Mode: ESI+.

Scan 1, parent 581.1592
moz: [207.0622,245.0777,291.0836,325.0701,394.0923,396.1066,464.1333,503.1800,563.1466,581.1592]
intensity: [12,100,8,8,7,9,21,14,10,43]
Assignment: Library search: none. Ranked ion formulas (unconfirmed): C29H29N2O9S+, score 0.24. Precursor loses H2O to 563.1466. It comes off at 2.5 min.

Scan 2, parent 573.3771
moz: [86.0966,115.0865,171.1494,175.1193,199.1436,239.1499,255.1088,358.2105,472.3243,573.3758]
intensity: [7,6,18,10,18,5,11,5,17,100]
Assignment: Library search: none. No confident formula. By mass alone: 171.1494 C9H19N2O+, 115.0865 C5H11N2O+, 86.0966 C5H12N+. Possible markers: 86.0966 (leucine or isoleucine immonium). It comes off at 2.5 min.

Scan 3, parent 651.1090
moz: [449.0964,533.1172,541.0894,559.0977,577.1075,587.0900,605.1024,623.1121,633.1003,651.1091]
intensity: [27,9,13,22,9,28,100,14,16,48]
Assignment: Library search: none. Ranked ion formulas (unconfirmed): C21H33O19P2+, score 0.62; C26H29NaO16P+, score 0.19. The first would be C21H32O19P2 as [M+H]+. Under C21H33O19P2+: fragments: 633.1003 C21H31O18P2+, 623.1121 C20H33O18P2+, 605.1024 C20H31O17P2+, 587.0900 C20H29O16P2+, 577.1075 C19H31O16P2+, 559.0977 C19H29O15P2+, 541.0894 C19H27O14P2+, 533.1172 C18H31O14P2+, 449.0964 C14H27O12P2+. Precursor loses H2O to 633.1003, CO to 623.1121, CH2O2 to 605.1024. It comes off at 2.5 min.

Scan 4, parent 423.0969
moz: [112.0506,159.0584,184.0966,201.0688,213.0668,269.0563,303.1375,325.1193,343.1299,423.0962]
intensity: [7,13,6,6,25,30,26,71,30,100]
label: [null,"C6H11N2OS+","C9H14NO3+","C8H13N2O2S+",null,null,null,"C13H22N2NaO4S+ (H3PO4 lost)","C13H24N2NaO5S+ (HPO3 lost)","C13H25N2NaO8PS+ (precursor)"]
Assignment: Likely S-acetylphosphopantotheine, CC(=O)SCCNC(=O)CCNC(=O)C(O)C(C)(C)COP(=O)(O)O (C13H25N2O8PS, [M+Na]+). Class: Carboxylic acids and derivatives. It comes off at 2.6 min.
Structure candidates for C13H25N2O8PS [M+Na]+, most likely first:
- S-acetylphosphopantotheine, CC(=O)SCCNC(=O)CCNC(=O)C(O)C(C)(C)COP(=O)(O)O 74%
- other 26%

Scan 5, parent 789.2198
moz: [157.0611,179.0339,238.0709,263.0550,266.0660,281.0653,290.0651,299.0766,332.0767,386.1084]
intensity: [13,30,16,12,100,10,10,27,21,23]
label: ["C6H9N2O3+","C9H7O4+","C11H12NO5+","C13H11O6+","C12H12NO6+","C13H13O7+","C14H12NO6+","C13H15O8+","C16H14NO7+","C16H20NO10+"]
Assignment: Ion C32H41N2O21+, likely [M+H]+ of C32H40N2O21; structure open. It comes off at 2.6 min.
Structure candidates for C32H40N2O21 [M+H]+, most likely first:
- O=C(NC(COC(=O)C(CO)NC(=O)c1cc(C2OC(CO)C(O)C(O)C2O)cc(O)c1O)C(=O)O)c1cc(C2OC(CO)C(O)C(O)C2O)cc(O)c1O 47%
- other 53%

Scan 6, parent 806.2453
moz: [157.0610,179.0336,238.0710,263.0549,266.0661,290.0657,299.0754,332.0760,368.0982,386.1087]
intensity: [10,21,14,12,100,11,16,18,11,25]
label: ["C6H9N2O3+","C9H7O4+","C11H12NO5+","C13H11O6+","C12H12NO6+","C14H12NO6+","C13H15O8+","C16H14NO7+","C16H18NO9+","C16H20NO10+"]
Assignment: Ion formula probably C32H44N3O21+. It comes off at 2.6 min.
Structure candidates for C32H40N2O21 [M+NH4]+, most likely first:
- O=C(NC(COC(=O)C(CO)NC(=O)c1cc(C2OC(CO)C(O)C(O)C2O)cc(O)c1O)C(=O)O)c1cc(C2OC(CO)C(O)C(O)C2O)cc(O)c1O 43%
- other 57%

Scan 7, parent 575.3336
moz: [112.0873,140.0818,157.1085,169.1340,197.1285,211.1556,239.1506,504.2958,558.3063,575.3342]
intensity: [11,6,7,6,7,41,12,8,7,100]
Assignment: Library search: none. No confident formula. Precursor loses NH3 to 558.3063. By mass alone: 169.1340 C9H17N2O+, 140.0818 C6H10N3O+. It comes off at 2.7 min.

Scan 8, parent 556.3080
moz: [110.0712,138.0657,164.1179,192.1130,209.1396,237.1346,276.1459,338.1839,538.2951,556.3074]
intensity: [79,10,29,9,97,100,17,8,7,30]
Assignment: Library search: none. No confident formula. By mass alone: 164.1179 C9H14N3+, 138.0657 C6H8N3O+, 110.0712 C5H8N3+. Possible markers: 110.0712 (histidine immonium). It comes off at 2.7 min.

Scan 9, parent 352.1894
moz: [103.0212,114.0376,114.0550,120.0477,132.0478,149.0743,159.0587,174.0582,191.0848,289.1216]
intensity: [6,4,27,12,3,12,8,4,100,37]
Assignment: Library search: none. Ranked ion formulas (unconfirmed): C14H30N3O5S+, score 0.27. By mass alone: 114.0550 C5H8NO2+. It comes off at 2.7 min.

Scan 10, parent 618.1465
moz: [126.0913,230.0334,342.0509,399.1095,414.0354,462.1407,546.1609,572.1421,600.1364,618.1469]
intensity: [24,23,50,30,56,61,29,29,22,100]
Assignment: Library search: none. Ranked ion formulas (unconfirmed): C20H34N3O15P2+, score 0.21. Precursor loses H2O to 600.1364, CH2O2 to 572.1421. It comes off at 2.7 min.

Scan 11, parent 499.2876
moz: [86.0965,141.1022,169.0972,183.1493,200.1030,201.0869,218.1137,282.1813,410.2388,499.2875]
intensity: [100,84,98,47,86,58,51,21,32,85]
label: ["C5H12N+","C7H13N2O+","C8H13N2O2+","C10H19N2O+","C8H14N3O3+","C8H13N2O4+","C8H16N3O4+","C14H24N3O3+","C19H32N5O5+ (C3H7NO2 lost)","C22H39N6O7+ (precursor)"]
Assignment: Ion C22H39N6O7+, likely [M+H]+ of C22H38N6O7; structure open. Class: Polypeptides. It comes off at 2.7 min.
Structure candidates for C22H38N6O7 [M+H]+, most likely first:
- CC(C)CC(NC(=O)C1CCCN1C(=O)C(C)N)C(=O)NC(CCC(N)=O)C(=O)NC(C)C(=O)O (in silico) 13%
- other 87%

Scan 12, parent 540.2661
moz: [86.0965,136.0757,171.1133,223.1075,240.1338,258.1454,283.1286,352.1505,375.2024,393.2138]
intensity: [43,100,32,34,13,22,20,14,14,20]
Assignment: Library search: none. No confident formula. By mass alone: 86.0965 C5H12N+. Possible markers: 86.0965 (leucine or isoleucine immonium). It comes off at 2.8 min.

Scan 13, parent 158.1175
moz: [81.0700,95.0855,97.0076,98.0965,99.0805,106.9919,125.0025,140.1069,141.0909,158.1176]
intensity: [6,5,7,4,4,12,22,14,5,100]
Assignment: The ion is C8H16NO2+. It comes off at 2.9 min.

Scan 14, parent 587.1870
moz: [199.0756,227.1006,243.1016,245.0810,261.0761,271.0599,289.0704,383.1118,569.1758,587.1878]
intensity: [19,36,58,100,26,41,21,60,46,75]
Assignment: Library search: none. Ranked ion formulas (unconfirmed): C28H31N2O12+, score 0.56. The first would be C28H30N2O12 as [M+H]+. Under C28H31N2O12+: fragments: 569.1758 C28H29N2O11+, 383.1118 C21H19O7+, 289.0704 C15H13O6+, 271.0599 C15H11O5+, 261.0761 C14H13O5+, 245.0810 C14H13O4+, 243.1016 C15H15O3+, 199.0756 C13H11O2+. Precursor loses H2O to 569.1758. It comes off at 2.9 min.

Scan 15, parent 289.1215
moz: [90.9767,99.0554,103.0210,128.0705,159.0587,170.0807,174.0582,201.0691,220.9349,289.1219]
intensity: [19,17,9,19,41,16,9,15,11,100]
label: [null,"C4H7N2O+ (C8H14O3S lost)","C4H7OS+ (C8H14N2O3 lost)","C6H10NO2+ (C6H11NO2S lost)","C6H11N2OS+ (C6H10O3 lost)","C8H12NO3+ (C4H9NOS lost)","C7H12NO2S+ (C5H9NO2 lost)","C8H13N2O2S+ (C4H8O2 lost)",null,"C12H21N2O4S+ (precursor)"]
Assignment: Ion formula probably C12H21N2O4S+. It comes off at 2.9 min.

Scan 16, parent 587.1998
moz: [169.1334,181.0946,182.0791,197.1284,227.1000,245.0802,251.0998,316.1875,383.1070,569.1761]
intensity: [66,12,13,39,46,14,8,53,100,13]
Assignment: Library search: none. Ranked ion formulas (unconfirmed): C30H32N2NaO9+, score 0.12. It comes off at 3.0 min.

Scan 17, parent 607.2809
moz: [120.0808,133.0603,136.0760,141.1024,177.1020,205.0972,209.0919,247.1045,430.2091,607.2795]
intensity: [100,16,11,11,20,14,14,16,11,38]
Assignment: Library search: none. Ranked ion formulas (unconfirmed): C25H43N4O13+, score 0.09. By mass alone: 141.1024 C7H13N2O+, 136.0760 C8H10NO+, 120.0808 C8H10N+. Possible markers: 120.0808 (phenylalanine immonium). It comes off at 3.0 min.

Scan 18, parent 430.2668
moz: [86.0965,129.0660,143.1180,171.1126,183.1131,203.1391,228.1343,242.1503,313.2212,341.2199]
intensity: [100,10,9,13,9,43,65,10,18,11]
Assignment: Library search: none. No confident formula. By mass alone: 129.0660 C5H9N2O2+, 86.0965 C5H12N+. Possible markers: 86.0965 (leucine or isoleucine immonium). It comes off at 3.0 min.

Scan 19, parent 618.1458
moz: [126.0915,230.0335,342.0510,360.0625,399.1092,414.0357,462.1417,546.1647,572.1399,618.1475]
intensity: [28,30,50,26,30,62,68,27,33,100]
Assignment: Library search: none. No confident formula. Precursor loses CH2O2 to 572.1399. By mass alone: 126.0915 C7H12NO+. It comes off at 3.1 min.

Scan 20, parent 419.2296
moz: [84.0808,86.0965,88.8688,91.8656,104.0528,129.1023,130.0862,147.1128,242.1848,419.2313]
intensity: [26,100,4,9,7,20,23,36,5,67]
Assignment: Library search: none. No confident formula. By mass alone: 147.1128 C6H15N2O2+, 129.1023 C6H13N2O+, 86.0965 C5H12N+, 84.0808 C5H10N+. Possible markers: 86.0965 (leucine or isoleucine immonium), 84.0808 (lysine or pipecolate immonium). It comes off at 3.1 min.

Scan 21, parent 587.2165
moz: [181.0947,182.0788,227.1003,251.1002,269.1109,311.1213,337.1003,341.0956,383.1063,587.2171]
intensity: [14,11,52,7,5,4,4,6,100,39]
label: ["C7H14N2NaO2+","C7H13NNaO3+","C8H16N2NaO4+","C10H16N2NaO4+","C10H18N2NaO5+",null,null,null,null,"C22H36N4NaO13+ (precursor)"]
Assignment: Likely Aerobactin, CC(=O)N(O)CCCCC(NC(=O)CC(O)(CC(=O)NC(CCCCN(O)C(C)=O)C(=O)O)C(=O)O)C(=O)O (C22H36N4O13, [M+Na]+). Class: Carboxylic acids and derivatives. It comes off at 3.1 min.
Structure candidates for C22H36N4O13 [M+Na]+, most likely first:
- Aerobactin, CC(=O)N(O)CCCCC(NC(=O)CC(O)(CC(=O)NC(CCCCN(O)C(C)=O)C(=O)O)C(=O)O)C(=O)O 74%
- CC(=O)N(O)CCCCC(NC(=O)CC(O)(CC(=O)O)C(=O)NC(CCCCN(O)C(C)=O)C(=O)O)C(=O)O (in silico) 3%
- other 23%

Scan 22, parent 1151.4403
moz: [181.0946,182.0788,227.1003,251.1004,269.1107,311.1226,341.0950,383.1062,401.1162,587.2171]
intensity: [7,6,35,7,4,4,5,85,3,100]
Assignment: The ion is C44H72N8NaO26+. This ion alone may not settle the call. It comes off at 3.1 min.

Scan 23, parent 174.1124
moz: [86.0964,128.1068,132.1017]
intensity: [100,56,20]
label: ["C5H12N+ (C3H4O3 lost)","C7H14NO+ (CH2O2 lost)","C6H14NO2+ (C2H2O lost)"]
Assignment: [M+H]+ of C8H15NO3; a weak lead is N-acetyl-l-leucine, CC(=O)NC(CC(C)C)C(=O)O or something close to it. Class: Carboxylic acids and derivatives. It comes off at 3.1 min.
Structure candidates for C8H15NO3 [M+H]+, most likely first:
- N-acetyl-l-leucine, CC(=O)NC(CC(C)C)C(=O)O 63%
- N-Acetyl-allo-isoleucine, CCC(C)C(NC(C)=O)C(=O)O 6%
- N-acetyl-d-norleucine, CCCCC(NC(C)=O)C(=O)O 6%
- other 25%

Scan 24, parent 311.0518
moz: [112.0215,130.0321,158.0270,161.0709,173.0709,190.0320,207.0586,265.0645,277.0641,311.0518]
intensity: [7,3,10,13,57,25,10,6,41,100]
label: ["C5H6NS+ (C8H9NO3S lost)","C5H8NOS+ (C8H7NO2S lost)","C6H8NO2S+ (C7H7NOS lost)","C9H9N2O+ (C4H6O2S2 lost)","C10H9N2O+ (C3H6O2S2 lost)","C10H8NOS+ (C3H7NO2S lost)","C10H11N2OS+ (C3H4O2S lost)","C12H13N2O3S+ (CH2S lost)","C13H13N2O3S+ (H2S lost)","C13H15N2O3S2+ (precursor)"]
Assignment: Tentatively O=C(O)C1CSC(C2CSC(c3ccccc3O)=N2)N1 (C13H14N2O3S2, [M+H]+). It comes off at 3.1 min.
Structure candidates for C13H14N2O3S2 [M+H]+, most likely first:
- O=C(O)C1CSC(C2CSC(c3ccccc3O)=N2)N1 52%
- other 48%

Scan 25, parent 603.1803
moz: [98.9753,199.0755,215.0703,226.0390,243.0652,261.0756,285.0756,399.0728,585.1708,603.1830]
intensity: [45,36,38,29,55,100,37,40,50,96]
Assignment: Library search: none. Ranked ion formulas (unconfirmed): C32H31N2O8S+, score 0.33. Precursor loses H2O to 585.1708. It comes off at 3.1 min.

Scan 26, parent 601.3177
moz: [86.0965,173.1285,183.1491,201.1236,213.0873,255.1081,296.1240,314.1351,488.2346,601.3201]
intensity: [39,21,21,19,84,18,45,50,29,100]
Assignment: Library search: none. No confident formula. By mass alone: 86.0965 C5H12N+. Possible markers: 86.0965 (leucine or isoleucine immonium). It comes off at 3.2 min.

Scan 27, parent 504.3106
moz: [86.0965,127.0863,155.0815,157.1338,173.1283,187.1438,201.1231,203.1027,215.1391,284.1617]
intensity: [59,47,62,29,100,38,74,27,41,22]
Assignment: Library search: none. No confident formula. By mass alone: 157.1338 C8H17N2O+, 86.0965 C5H12N+. Possible markers: 86.0965 (leucine or isoleucine immonium). It comes off at 3.2 min.

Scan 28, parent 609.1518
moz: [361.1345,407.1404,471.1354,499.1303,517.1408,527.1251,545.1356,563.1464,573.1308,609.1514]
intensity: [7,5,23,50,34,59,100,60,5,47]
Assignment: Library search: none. Ranked ion formulas (unconfirmed): C33H25N2O10+, score 0.27; C21H29N4O17+, score 0.16. Precursor loses CH2O2 to 563.1464, CH2O2 + H2O to 545.1356. It comes off at 3.2 min.

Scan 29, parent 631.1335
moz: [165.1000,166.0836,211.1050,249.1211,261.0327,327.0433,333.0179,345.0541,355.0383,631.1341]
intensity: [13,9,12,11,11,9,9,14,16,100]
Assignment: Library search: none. No confident formula. It comes off at 3.2 min.

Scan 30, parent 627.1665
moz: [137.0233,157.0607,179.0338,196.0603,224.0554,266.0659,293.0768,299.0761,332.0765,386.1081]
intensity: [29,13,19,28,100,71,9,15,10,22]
label: ["C7H5O3+","C6H9N2O3+","C9H7O4+","C9H10NO4+","C10H10NO5+","C12H12NO6+","C13H13N2O6+","C13H15O8+","C16H14NO7+","C16H20NO10+"]
Assignment: [M+H]+ of C26H30N2O16; a weak lead is O=C(NC(COC(=O)C(CO)NC(=O)c1cc(C2OC(CO)C(O)C(O)C2O)cc(O)c1O)C(=O)O)c1cccc(O)c1O or something close to it. Class: Peptidomimetics. It comes off at 3.3 min.
Structure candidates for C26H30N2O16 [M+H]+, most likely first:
- O=C(NC(COC(=O)C(CO)NC(=O)c1cccc(O)c1O)C(=O)O)c1cc(C2OC(CO)C(O)C(O)C2O)cc(O)c1O 20%
- O=C(NC(COC(=O)C(CO)NC(=O)c1cc(C2OC(CO)C(O)C(O)C2O)cc(O)c1O)C(=O)O)c1cccc(O)c1O 12%
- other 68%

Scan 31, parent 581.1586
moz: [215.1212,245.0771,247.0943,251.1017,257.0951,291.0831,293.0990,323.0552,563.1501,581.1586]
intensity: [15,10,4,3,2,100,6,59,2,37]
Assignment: The ion at 291.0831 would be the monomer if this is a proton-bound dimer. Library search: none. No confident formula. It comes off at 3.3 min.

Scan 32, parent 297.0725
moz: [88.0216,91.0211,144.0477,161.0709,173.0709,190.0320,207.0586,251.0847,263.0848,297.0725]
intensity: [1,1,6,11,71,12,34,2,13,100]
label: [null,null,"C6H10NOS+ (C7H7NOS lost)","C9H9N2O+ (C4H8OS2 lost)","C10H9N2O+ (C3H8OS2 lost)","C10H8NOS+ (C3H9NOS lost)","C10H11N2OS+ (C3H6OS lost)",null,"C13H15N2O2S+ (H2S lost)","C13H17N2O2S2+ (precursor)"]
Assignment: Ion formula probably C13H17N2O2S2+. It comes off at 3.3 min.
Structure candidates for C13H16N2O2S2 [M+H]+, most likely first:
- OCC1CSC(C2CSC(c3ccccc3O)=N2)N1 26%
- other 74%

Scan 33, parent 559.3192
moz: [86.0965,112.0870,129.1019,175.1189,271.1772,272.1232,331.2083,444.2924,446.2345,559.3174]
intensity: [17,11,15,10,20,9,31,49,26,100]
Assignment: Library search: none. No confident formula. By mass alone: 86.0965 C5H12N+. Possible markers: 86.0965 (leucine or isoleucine immonium). It comes off at 3.3 min.

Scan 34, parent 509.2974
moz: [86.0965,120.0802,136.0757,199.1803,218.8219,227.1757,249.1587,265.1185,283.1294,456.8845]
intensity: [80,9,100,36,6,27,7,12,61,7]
label: ["C5H12N+","C8H10N+","C8H10NO+","C11H23N2O+",null,"C12H23N2O2+","C14H21N2O2+","C13H17N2O4+","C13H19N2O5+",null]
Assignment: Ion formula probably C25H41N4O7+. Class: Polypeptides. It comes off at 3.3 min.

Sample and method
Sample origin: Escherichia coli
Instrument: Q Exactive
Preparation in this study: Extracts of bacterial cultures analysed by LC-MS/MS on a Q Exactive for feature-based molecular networking.
Strain: Nissle
Project: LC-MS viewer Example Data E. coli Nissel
